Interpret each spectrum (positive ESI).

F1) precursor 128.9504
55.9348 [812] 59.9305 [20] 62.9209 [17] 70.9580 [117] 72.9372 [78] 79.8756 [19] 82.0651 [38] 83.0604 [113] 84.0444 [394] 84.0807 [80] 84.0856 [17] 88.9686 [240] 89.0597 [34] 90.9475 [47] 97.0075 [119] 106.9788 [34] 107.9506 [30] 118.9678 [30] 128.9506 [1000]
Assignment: Reads as inorganic or metal-containing ion. Eluted at 1.8 min.

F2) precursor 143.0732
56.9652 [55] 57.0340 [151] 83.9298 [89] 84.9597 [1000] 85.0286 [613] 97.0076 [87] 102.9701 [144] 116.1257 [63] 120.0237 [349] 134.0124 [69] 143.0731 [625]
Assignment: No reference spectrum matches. Formula: undetermined. Eluted at 1.9 min.

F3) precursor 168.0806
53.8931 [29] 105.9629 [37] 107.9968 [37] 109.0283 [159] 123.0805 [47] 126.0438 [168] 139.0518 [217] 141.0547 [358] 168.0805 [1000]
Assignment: Tentative composition C12H10N+. Eluted at 1.9 min.

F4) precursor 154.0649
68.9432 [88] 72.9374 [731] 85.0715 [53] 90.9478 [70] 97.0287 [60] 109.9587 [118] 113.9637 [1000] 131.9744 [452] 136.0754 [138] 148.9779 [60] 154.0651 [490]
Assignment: Tentative composition C11H8N+. Possibly formed in the source. Some main peaks are unassigned, so the spectrum may be mixed. Eluted at 1.9 min.

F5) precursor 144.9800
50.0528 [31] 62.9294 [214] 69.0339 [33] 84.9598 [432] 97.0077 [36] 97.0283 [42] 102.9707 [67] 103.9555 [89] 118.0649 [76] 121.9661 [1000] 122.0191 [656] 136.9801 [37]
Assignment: Reads as inorganic or metal-containing ion. Eluted at 2.0 min.

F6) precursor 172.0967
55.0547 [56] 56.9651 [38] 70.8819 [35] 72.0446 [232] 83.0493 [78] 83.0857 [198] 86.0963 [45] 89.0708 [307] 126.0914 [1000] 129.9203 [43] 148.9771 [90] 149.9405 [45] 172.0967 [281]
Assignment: Likely formula C8H13NO3 ([M+H]+, ion C8H14NO3+). Eluted at 2.0 min.
Assigned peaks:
m/z 55.0547 C4H7+
m/z 72.0446 C3H6NO+
m/z 83.0493 C5H7O+ (loss of C3H7NO2)
m/z 83.0857 C6H11+ (loss of C2H3NO3)
m/z 86.0963 C5H12N+ (loss of C3H2O3)
m/z 126.0914 C7H12NO+ (loss of CH2O2)
m/z 172.0967 C8H14NO3+ (precursor)

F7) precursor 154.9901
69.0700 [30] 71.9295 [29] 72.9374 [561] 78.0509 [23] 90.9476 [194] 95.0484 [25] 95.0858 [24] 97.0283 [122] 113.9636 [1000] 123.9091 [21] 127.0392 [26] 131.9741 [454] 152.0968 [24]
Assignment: Reads as inorganic or metal-containing ion. Eluted at 2.0 min.

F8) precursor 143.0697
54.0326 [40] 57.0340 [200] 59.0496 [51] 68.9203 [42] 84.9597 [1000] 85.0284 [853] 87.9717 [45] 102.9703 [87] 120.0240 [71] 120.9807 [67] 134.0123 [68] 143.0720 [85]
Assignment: Ion formula C7H11O3+; adduct and structure open. Eluted at 2.1 min.
Assigned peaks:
m/z 57.0340 C3H5O+ (loss of C4H6O2)
m/z 59.0496 C3H7O+ (loss of C4H4O2)
m/z 85.0284 C4H5O2+ (loss of C3H6O)

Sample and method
Sample origin: Homo sapiens
MS platform: Q Exactive
Sample: method: C18 reverse phase, positive mode, Q Exactive; material: stool; extract: ethanol-water (9:1); treatment: baseline (normal sleep); time: visit 2
Study: ONR Primary - Stool
